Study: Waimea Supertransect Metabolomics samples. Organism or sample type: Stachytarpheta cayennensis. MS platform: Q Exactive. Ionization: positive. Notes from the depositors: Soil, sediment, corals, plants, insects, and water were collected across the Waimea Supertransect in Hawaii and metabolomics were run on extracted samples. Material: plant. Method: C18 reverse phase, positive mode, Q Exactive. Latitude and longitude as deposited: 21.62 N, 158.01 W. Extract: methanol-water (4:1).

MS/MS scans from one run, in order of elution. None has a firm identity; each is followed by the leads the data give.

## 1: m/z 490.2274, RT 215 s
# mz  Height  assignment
79.0546  11  C6H7+
81.0704  13  C6H9+
85.0289  18  C4H5O2+
91.0547  23  C7H7+
95.0859  14  C7H11+
97.0287  16  C5H5O2+
105.0184  11  C3H5O4+
105.0700  14  C8H9+
107.0857  12  C8H11+
117.0702  15  C9H9+
119.0857  21  C9H11+
121.1011  15  C9H13+
123.0805  100  C8H11O+
127.0389  18  C6H7O3+
131.0854  16  C10H11+
133.1010  28  C10H13+
149.0958  26  C10H13O+
151.1116  33  C10H15O+
189.1268  27  C13H17O+
197.0804  40  C10H13O4+
207.1377  35  C13H19O2+
225.1483  20  C13H21O3+
Interpretation: Ion C22H36NO11+, likely [M+NH4]+ of C22H32O11; structure open. (p = 0.71)

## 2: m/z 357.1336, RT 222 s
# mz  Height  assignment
137.0596  94  C8H9O2+
161.0605  16  C10H9O2+
165.0544  39  C9H9O3+
177.0546  22  C10H9O3+
195.0650  32  C10H11O4+
203.0707  15  C12H11O3+
219.0809  22  C16H11O+
247.0758  34  C17H11O2+
249.0905  23  C17H13O2+
261.0909  42  C18H13O2+ loss of C2H8O4
264.0789  14  C17H12O3+•
274.0615  20
275.0709  16  C18H11O3+ loss of C2H10O3
277.0856  33  C18H13O3+ loss of C2H8O3
279.1007  22
289.0856  59  C19H13O3+ loss of CH8O3
306.0898  15  C19H14O4+•
307.0960  100  C19H15O4+ loss of CH6O2
309.1115  31
321.1118  49  C20H17O4+ loss of 2 H2O
327.1218  22
339.1227  18  C20H19O5+ loss of H2O
Interpretation: [M+H]+ of C20H20O6; a weak lead is Balanophonin, COc1cc(C2Oc3c(OC)cc(C=CC=O)cc3C2CO)ccc1O or something close to it. (p = 0.51).
Structure candidates for C20H20O6 [M+H]+, most likely first: Balanophonin, COc1cc(C2Oc3c(OC)cc(C=CC=O)cc3C2CO)ccc1O 0.25; COc1cc2c(cc1O)-c1c(OC)cc(C=CC=O)cc1C(CO)C2O 0.04; something else 0.71

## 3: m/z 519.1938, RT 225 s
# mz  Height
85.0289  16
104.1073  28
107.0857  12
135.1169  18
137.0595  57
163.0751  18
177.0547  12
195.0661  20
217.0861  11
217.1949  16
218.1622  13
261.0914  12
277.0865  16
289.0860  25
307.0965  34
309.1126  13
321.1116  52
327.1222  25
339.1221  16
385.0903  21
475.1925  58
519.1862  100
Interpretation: Fragments with one fitting formula: 135.1169 C10H15+, 107.0857 C8H11+, 104.1073 C5H14NO+, 85.0289 C4H5O2+.

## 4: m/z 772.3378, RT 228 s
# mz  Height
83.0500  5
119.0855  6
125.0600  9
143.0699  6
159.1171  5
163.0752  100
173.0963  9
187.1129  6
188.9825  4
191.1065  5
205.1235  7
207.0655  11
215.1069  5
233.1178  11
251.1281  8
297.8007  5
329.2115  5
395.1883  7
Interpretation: Fragments with one fitting formula: 125.0600 C7H9O2+, 119.0855 C9H11+.

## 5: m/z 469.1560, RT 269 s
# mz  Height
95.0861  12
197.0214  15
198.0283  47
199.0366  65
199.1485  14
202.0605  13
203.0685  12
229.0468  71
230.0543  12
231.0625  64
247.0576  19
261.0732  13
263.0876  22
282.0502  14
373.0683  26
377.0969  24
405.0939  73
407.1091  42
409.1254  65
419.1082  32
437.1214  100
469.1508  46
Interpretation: Fragments with one fitting formula: 95.0861 C7H11+.

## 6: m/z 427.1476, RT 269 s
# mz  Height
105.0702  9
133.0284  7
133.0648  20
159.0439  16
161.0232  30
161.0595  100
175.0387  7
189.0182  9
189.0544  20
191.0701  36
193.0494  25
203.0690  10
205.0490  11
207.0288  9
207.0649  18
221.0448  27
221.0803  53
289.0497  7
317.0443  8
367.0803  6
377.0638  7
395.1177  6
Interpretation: Probably not a sample metabolite as such: calcium adduct ion, CaC15H31O11+. (p = 0.65)

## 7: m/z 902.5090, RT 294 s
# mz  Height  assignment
83.0496  46  C5H7O+
85.0289  100  C4H5O2+
95.0496  14  C6H7O+
99.0445  7  C5H7O2+
111.0444  45  C6H7O2+
113.0599  12  C6H9O2+
127.0392  8  C6H7O3+
129.0546  43  C6H9O3+
147.0650  10  C6H11O4+
153.0545  19  C8H9O3+
157.0492  8  C7H9O4+
213.1644  8  C16H21+
239.0913  33  C12H15O5+
251.1788  16
257.1027  10  C12H17O6+
269.1897  9  C19H25O+
275.1130  13  C12H19O7+
293.1218  16
377.2830  8
395.2938  51  C27H39O2+
413.3047  80  C27H41O3+
575.3563  13
Interpretation: [M+NH4]+ of C45H72O17; a weak lead is CC1CCC2(OC1)OC1CC3C4CC=C5CC(OC6OC(CO)C(OC7OC(C)C(O)C(O)C7OC7OC(C)C(O)C(O)C7O)C(O)C6O)CCC5(C)C4CCC3(C)C1(O)C2C or something close to it. (p = 0.51)

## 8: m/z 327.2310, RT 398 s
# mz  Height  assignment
81.0704  16  C6H9+
95.0858  18  C7H11+
107.0860  10  C8H11+
109.1016  10  C8H13+
119.0860  15  C9H11+
131.0854  7  C10H11+
135.1167  10  C10H15+
145.1013  7  C11H13+
147.1167  10  C11H15+
159.1169  21  C12H15+
161.1331  9  C12H17+
171.1169  8  C13H15+
173.1327  18  C13H17+
175.1485  7  C13H19+
185.1329  10  C14H17+
187.1483  10  C14H19+
199.1486  16  C15H19+
211.1482  9  C16H19+
225.1633  15  C17H21+
245.1523  10
281.2256  83
327.2319  100  C22H31O2+ precursor
Interpretation: Composition C22H31O2+; not identified further. (p = 0.99)
